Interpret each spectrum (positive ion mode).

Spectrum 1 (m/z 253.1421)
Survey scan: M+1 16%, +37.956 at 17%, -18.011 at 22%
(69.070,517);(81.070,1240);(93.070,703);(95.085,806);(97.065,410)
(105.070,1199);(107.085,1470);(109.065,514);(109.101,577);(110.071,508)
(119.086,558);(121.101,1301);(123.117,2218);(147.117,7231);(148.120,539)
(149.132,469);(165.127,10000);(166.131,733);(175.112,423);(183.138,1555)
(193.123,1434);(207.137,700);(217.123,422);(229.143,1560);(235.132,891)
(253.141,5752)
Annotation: Losses from the precursor: C5H8O4 to 121.101, C6H10O4 to 107.085. Low-mass fragments fit 165.127 C11H17O+, 147.117 C11H15+, 123.117 C9H15+, 121.101 C9H13+, 107.085 C8H11+, 105.070 C8H9+, 95.085 C7H11+, 81.070 C6H9+. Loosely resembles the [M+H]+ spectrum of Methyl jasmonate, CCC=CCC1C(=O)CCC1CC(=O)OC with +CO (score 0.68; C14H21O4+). Retention time: 3.5 min. Collision energy 30.

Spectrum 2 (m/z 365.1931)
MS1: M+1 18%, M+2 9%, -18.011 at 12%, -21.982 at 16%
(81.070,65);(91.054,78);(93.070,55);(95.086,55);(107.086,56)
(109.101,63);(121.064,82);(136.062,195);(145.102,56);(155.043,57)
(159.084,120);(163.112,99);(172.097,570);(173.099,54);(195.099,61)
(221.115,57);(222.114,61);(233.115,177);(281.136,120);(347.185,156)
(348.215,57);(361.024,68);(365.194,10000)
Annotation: Ion formula C18H30NaO6+; adduct and structure open. This scan alone may not settle the call. Retention time: 3.5 min. Collision energy 30.

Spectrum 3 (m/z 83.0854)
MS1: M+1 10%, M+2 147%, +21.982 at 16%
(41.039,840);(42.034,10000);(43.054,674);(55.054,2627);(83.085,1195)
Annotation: Losses from the precursor: C2H4 to 55.054. Ion formula C6H11+; adduct and structure open. Some main peaks are unassigned, so the spectrum may be mixed. Retention time: 3.5 min. Collision energy 30.

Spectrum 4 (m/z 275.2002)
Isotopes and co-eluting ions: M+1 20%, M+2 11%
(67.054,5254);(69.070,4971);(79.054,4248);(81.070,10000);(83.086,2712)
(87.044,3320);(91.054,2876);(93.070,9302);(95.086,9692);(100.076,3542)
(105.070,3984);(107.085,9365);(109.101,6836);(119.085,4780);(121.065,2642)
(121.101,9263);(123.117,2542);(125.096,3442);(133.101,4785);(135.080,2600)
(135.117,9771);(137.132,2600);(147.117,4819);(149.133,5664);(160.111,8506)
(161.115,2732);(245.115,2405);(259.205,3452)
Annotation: Low-mass fragments fit 149.133 C11H17+, 135.117 C10H15+, 121.101 C9H13+, 109.101 C8H13+, 107.085 C8H11+, 95.086 C7H11+, 93.070 C7H9+, 81.070 C6H9+. Retention time: 3.5 min. Collision energy 30.

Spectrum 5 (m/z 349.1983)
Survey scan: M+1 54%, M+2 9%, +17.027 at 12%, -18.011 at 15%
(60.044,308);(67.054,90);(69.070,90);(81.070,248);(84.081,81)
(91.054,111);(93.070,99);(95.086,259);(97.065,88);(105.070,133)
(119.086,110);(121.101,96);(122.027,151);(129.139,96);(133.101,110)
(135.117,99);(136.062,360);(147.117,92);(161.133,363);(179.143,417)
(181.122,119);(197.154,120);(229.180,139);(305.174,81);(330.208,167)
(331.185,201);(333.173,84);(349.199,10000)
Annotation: Low-mass fragments fit 161.133 C12H17+, 136.062 C5H6N5+, 119.086 C9H11+, 105.070 C8H9+, 95.086 C7H11+, 91.054 C7H7+, 81.070 C6H9+, 60.044 C2H6NO+. Often a marker: 136.062 (protonated adenine), 91.054 (benzyl or tropylium); isomers are possible. Retention time: 3.5 min. Collision energy 30.

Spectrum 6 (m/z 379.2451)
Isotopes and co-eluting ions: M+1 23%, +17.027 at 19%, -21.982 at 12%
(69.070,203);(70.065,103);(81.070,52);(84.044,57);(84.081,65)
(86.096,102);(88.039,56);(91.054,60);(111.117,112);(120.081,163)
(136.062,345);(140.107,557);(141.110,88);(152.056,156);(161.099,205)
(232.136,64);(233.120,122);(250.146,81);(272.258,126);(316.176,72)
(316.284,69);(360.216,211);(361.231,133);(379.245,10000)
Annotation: Low-mass fragments fit 140.107 C8H14NO+, 136.062 C5H6N5+, 120.081 C8H10N+, 111.117 C8H15+, 86.096 C5H12N+, 84.081 C5H10N+, 70.065 C4H8N+, 69.070 C5H9+. Often a marker: 136.062 (protonated adenine), 120.081 (phenylalanine immonium), 86.096 (leucine or isoleucine immonium); isomers are possible. Retention time: 3.5 min. Collision energy 30.

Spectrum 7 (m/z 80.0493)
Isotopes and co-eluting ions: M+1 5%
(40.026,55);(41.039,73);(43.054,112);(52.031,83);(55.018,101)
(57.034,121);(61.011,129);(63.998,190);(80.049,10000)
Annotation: Best ion formula, uncertain: C5H6N+. Retention time: 3.5 min. Collision energy 30.

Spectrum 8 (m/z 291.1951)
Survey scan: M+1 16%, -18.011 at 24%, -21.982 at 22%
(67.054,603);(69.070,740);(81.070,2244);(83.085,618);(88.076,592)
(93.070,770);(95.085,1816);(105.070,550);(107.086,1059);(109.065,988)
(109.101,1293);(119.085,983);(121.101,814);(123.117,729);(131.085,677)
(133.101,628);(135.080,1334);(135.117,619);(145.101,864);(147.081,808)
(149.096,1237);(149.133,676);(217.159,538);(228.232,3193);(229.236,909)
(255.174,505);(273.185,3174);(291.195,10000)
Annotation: Losses from the precursor: H2O to 273.185, 2 H2O to 255.174. Ion formula C18H27O3+; adduct and structure open. Retention time: 3.5 min. Collision energy 30.

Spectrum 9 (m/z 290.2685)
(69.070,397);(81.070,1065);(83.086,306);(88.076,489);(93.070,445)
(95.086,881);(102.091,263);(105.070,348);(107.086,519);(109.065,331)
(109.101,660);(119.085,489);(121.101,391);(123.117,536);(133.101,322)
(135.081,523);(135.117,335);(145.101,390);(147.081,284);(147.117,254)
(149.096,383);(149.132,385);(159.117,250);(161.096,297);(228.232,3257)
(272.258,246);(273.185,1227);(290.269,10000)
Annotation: Likely formula C16H35NO3 ([M+H]+, ion C16H36NO3+). Retention time: 3.5 min. Collision energy 30.
Structure candidates for C16H35NO3 [M+H]+, most likely first: 49% 2-[decyl-[2-(2-hydroxyethoxy)ethyl]amino]ethanol, CCCCCCCCCCN(CCO)CCOCCO; 51% none of these

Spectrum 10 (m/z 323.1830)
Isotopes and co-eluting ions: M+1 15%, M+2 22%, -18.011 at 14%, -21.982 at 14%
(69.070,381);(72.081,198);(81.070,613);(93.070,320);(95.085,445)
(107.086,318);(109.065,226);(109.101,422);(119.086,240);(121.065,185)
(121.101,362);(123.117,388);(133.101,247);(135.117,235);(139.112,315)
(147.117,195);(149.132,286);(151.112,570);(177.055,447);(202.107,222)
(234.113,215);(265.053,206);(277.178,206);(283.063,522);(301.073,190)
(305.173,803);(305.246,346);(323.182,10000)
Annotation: Losses from the precursor: H2O to 305.173, CH2O2 to 277.178. Low-mass fragments fit 151.112 C10H15O+, 123.117 C9H15+, 121.101 C9H13+, 109.101 C8H13+, 95.085 C7H11+, 93.070 C7H9+, 81.070 C6H9+, 69.070 C5H9+. Retention time: 3.5 min. Collision energy 30.

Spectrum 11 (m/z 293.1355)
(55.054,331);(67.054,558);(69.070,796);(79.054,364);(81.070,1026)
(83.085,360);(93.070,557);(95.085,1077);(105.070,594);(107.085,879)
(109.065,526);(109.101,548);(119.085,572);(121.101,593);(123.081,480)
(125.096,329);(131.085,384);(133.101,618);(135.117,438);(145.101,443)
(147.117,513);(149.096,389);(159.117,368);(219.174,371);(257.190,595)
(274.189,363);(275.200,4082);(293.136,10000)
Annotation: Best ion formula, uncertain: C14H22NaO5+. The call may need more than this one scan. The spectrum may be mixed. Retention time: 3.5 min. Collision energy 30.

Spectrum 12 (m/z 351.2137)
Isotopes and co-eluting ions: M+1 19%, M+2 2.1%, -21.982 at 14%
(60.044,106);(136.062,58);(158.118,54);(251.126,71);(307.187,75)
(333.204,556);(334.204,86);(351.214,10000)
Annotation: Losses from the precursor: H2O to 333.204. Best ion formula, uncertain: C18H32NaO5+. This scan alone may not settle the call. Retention time: 3.6 min. Collision energy 30.

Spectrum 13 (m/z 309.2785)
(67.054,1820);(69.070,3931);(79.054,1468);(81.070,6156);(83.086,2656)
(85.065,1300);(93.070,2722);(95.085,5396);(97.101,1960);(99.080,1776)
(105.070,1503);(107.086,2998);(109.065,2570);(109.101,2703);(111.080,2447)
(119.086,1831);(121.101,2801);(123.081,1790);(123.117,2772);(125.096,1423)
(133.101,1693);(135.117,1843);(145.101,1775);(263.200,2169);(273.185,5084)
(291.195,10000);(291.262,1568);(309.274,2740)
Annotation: Ion formula C20H37O2+; adduct and structure open. The spectrum may be mixed. Retention time: 3.6 min. Collision energy 30.

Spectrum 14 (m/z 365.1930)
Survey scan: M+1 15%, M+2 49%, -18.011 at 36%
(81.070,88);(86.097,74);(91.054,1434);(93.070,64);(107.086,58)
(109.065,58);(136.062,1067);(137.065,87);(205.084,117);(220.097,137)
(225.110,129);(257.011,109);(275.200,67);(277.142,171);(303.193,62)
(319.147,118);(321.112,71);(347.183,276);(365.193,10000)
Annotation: Losses from the precursor: H2O to 347.183. Likely formula C18H30O6 ([M+Na]+, ion C18H30NaO6+). This scan alone may not settle the call. Retention time: 3.6 min. Collision energy 30.

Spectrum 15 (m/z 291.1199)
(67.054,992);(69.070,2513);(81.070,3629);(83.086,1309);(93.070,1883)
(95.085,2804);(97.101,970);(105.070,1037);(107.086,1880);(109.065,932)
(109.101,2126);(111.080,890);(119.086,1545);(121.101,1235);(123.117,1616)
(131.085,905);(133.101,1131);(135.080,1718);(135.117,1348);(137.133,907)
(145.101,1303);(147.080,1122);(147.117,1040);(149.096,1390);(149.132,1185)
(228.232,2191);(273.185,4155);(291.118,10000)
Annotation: Low-mass fragments fit 135.080 C9H11O+, 123.117 C9H15+, 109.101 C8H13+, 107.086 C8H11+, 95.085 C7H11+, 93.070 C7H9+, 81.070 C6H9+, 69.070 C5H9+. The spectrum may be mixed. Retention time: 3.6 min. Collision energy 30.

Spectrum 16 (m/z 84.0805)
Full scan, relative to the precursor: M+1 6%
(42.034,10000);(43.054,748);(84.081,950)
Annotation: Losses from the precursor: C3H6 to 42.034. Likely formula C5H9N ([M+H]+, ion C5H10N+). Likely class: Organonitrogen compounds. Retention time: 3.6 min. Collision energy 30.
Structure candidates for C5H9N [M+H]+, most likely first: 32% Isovaleronitrile, CC(C)CC#N; 68% none of these

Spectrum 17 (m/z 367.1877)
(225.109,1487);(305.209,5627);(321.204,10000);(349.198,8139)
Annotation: Ion formula C18H32KO5+; adduct and structure open. This ion alone may not settle the call. The spectrum may be mixed. Retention time: 3.6 min. Collision energy 30.

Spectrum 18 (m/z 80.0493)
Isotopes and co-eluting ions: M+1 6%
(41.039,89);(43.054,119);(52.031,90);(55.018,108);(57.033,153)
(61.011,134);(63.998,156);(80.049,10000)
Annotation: Best ion formula, uncertain: C5H6N+. Retention time: 3.6 min. Collision energy 30.

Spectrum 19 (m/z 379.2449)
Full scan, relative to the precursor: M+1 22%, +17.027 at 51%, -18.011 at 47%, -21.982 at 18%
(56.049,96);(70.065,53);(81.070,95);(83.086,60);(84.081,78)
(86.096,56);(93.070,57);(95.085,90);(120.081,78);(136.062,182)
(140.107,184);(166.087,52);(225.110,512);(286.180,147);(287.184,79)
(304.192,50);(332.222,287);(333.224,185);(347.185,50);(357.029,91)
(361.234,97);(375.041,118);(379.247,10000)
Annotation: Losses from the precursor: H2O to 361.234. Low-mass fragments fit 140.107 C8H14NO+, 136.062 C5H6N5+, 120.081 C8H10N+, 95.085 C7H11+, 84.081 C5H10N+, 83.086 C6H11+, 81.070 C6H9+, 56.049 C3H6N+. Often a marker: 136.062 (protonated adenine), 120.081 (phenylalanine immonium), 84.081 (lysine or pipecolate immonium); isomers are possible. Retention time: 3.6 min. Collision energy 30.

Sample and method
Species: Medicago sativa (alfalfa silage)
Instrument: Thermo Orbitrap Exploris 120
Study design: Alfalfa silage was prepared with or without a Lactiplantibacillus plantarum BX62 inoculant and analysed by untargeted metabolomics. The study asks whether inoculation changes silage flavonoid content, which is linked to higher milk fat in goats fed the silage.
Treatment: no inoculation (water spray control)
Method: positive mode
Material: alfalfa silage
Sample: sample source: CK Silage; factor: No inoculation
Project: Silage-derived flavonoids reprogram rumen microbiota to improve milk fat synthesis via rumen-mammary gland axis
